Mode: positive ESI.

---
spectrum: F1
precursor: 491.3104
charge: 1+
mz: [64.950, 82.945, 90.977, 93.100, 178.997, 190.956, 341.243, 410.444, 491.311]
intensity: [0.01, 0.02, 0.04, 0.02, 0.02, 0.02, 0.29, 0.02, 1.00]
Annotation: Tentative formulas, best first: C27H43N2O6+, score 0.10. Elutes at 495 s.

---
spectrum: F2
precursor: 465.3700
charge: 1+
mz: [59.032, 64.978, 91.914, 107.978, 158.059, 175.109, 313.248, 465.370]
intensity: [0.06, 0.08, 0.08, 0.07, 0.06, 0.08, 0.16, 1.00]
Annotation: Ion formula C30H50NaO2+; adduct and structure open. A better scan would help confirm this. Elutes at 513 s.

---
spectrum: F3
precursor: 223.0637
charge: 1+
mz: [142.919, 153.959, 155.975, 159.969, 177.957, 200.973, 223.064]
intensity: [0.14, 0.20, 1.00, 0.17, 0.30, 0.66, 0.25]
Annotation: Reads as inorganic or metal-containing ion. Confidence 0.80. Elutes at 497 s.

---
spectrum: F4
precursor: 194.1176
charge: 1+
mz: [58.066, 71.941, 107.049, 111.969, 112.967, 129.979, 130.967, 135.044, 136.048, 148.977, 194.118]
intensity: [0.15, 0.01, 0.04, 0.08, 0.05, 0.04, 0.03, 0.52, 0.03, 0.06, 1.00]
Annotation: Likely formula C11H16NO2 ([M]+, ion C11H16NO2+). Confidence 0.74. Elutes at 496 s.
Peak formulas, by exact mass: 58.066 C3H8N+; 107.049 C7H7O+; 135.044 C8H7O2+; 194.118 C11H16NO2+ (precursor)
Ranked candidates for C11H16NO2 [M]+: (4-carboxyphenyl)methyl-trimethylazanium, C[N+](C)(C)Cc1ccc(C(=O)O)cc1, p=53%; not listed, p=47%

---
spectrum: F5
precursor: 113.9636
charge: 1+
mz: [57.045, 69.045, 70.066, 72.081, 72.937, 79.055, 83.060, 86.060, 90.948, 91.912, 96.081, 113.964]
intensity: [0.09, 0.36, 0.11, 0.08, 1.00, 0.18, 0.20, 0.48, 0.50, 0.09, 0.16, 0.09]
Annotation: Probably not a sample metabolite as such: iron adduct ion, FeC2H4NO+. A better scan would help confirm this. Confidence 0.93. Elutes at 517 s.

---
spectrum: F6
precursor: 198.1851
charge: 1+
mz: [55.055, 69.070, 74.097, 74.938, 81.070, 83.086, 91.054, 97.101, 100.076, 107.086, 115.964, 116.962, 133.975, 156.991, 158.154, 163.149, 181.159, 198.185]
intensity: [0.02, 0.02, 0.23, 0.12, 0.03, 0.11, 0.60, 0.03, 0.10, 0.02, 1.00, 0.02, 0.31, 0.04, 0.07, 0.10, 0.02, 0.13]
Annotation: Ion formula C12H24NO+; adduct and structure open. Some main peaks are unassigned, so the spectrum may be mixed. Elutes at 492 s.

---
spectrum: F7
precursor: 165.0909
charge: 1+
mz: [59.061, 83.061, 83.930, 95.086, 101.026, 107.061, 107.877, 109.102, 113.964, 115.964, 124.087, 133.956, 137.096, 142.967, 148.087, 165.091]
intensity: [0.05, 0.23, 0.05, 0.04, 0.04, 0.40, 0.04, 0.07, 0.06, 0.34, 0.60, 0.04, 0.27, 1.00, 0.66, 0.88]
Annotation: Likely formula C10H12O2 ([M+H]+, ion C10H13O2+). Elutes at 494 s.

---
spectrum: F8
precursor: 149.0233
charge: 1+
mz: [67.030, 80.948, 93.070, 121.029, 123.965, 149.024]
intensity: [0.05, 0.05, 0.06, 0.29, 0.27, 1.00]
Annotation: Ion formula C8H5O3+; adduct and structure open. Elutes at 514 s.

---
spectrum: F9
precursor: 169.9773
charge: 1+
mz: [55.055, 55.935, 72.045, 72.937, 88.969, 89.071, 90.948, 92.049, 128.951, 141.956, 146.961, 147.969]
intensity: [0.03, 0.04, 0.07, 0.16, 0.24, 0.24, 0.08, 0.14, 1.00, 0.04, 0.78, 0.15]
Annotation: Reads as inorganic or metal-containing ion. Confidence 0.80. Elutes at 498 s.

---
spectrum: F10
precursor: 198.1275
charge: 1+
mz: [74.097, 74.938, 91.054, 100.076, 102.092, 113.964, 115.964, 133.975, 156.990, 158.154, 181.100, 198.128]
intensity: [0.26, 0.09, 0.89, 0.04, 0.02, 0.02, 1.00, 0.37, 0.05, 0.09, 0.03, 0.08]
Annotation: Ion formula C14H16N+; adduct and structure open. Some main peaks are unassigned, so the spectrum may be mixed. Elutes at 508 s.

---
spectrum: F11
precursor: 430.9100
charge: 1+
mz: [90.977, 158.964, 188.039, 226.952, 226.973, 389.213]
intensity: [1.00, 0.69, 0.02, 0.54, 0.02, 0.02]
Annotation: Reads as inorganic or metal-containing ion. Confidence 0.80. Elutes at 513 s.

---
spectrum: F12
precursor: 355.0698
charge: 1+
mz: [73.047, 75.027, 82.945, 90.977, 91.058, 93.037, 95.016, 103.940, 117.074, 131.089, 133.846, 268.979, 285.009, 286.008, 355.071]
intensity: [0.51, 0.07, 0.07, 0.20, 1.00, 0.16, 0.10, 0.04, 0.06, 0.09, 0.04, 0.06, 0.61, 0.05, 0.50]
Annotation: Reads as siloxane background ion. Confidence 0.95. Elutes at 497 s.

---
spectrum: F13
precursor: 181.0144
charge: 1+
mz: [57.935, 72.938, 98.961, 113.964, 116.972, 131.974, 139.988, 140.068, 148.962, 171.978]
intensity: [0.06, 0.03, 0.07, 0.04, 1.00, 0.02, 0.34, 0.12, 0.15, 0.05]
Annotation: Reads as inorganic or metal-containing ion. Confidence 0.80. Elutes at 506 s.

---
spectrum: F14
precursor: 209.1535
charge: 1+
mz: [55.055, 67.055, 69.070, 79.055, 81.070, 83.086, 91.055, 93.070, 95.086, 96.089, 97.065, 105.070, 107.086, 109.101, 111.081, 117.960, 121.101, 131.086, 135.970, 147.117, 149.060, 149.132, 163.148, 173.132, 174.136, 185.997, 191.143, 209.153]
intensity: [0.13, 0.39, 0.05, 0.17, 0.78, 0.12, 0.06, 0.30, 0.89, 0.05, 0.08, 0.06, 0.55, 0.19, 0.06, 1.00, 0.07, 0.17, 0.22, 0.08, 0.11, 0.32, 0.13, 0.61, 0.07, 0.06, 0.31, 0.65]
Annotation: Ion formula C13H21O2+; adduct and structure open. Confidence 1.00. Elutes at 492 s.
Peak formulas, by exact mass: 55.055 C4H7+; 67.055 C5H7+; 69.070 C5H9+; 79.055 C6H7+; 81.070 C6H9+; 83.086 C6H11+; 91.055 C7H7+; 93.070 C7H9+; 95.086 C7H11+; 97.065 C6H9O+; 105.070 C8H9+; 107.086 C8H11+; 109.101 C8H13+; 111.081 C7H11O+; 121.101 C9H13+; 131.086 C10H11+; 147.117 C11H15+; 149.132 C11H17+; 163.148 C12H19+; 173.132 C13H17+; 191.143 C13H19O+; 209.153 C13H21O2+ (precursor)

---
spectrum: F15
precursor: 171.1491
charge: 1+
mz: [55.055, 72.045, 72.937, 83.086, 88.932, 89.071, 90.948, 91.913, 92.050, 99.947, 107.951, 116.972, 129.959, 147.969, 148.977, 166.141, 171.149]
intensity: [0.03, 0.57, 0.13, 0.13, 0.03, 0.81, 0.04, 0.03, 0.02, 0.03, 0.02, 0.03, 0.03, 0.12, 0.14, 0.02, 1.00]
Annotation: Tentatively 3-Cyclohexyl-1,1-dimethylurea, CN(C)C(=O)NC1CCCCC1 (C9H18N2O, [M+H]+). Confidence 0.59. Elutes at 512 s.
Peak formulas, by exact mass: 72.045 C3H6NO+; 83.086 C6H11+; 89.071 C3H9N2O+; 171.149 C9H19N2O+ (precursor)
Ranked candidates for C9H18N2O [M+H]+: 3-Cyclohexyl-1,1-dimethylurea, CN(C)C(=O)NC1CCCCC1, p=59%; not listed, p=41%

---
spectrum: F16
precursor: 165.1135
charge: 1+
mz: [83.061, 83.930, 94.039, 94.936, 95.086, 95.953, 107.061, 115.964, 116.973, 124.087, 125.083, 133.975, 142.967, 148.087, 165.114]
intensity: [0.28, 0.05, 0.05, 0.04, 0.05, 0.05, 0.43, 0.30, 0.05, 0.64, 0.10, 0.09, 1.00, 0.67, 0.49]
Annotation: Tentative composition C8H13N4+. Confidence 0.80. Elutes at 496 s.
Peak formulas, by exact mass: 83.061 C4H7N2+; 107.061 C6H7N2+; 124.087 C6H10N3+; 125.083 C5H9N4+; 148.087 C8H10N3+; 165.114 C8H13N4+ (precursor)

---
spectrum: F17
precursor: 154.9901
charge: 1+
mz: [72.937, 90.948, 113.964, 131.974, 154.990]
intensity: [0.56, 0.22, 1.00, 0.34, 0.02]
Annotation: Reads as inorganic or metal-containing ion. Confidence 0.80. Elutes at 515 s.

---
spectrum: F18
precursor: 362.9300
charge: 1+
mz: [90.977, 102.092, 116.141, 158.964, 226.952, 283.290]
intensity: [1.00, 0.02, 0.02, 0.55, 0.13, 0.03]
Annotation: Probably not a sample metabolite as such: salt cluster ion, C2H9O10SNa6+. Confidence 0.97. Elutes at 502 s.

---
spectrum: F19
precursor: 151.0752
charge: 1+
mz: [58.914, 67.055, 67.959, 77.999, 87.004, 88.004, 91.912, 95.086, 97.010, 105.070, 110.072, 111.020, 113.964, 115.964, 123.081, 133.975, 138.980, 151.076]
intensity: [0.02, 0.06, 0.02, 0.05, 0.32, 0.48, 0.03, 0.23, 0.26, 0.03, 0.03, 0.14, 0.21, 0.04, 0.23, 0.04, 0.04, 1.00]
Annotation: Tentative composition C9H11O2+. This spectrum alone may not be enough to confirm it. Elutes at 495 s.

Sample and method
Organism or sample type: Rattus norvegicus
MS platform: Q Exactive
Preparation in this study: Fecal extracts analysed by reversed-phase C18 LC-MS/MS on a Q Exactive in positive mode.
Run details: treatment: prebiotic diet; material: feces; setting: normal light-dark cycle
Data set: ONR Primary - Rat - fecal
MassIVE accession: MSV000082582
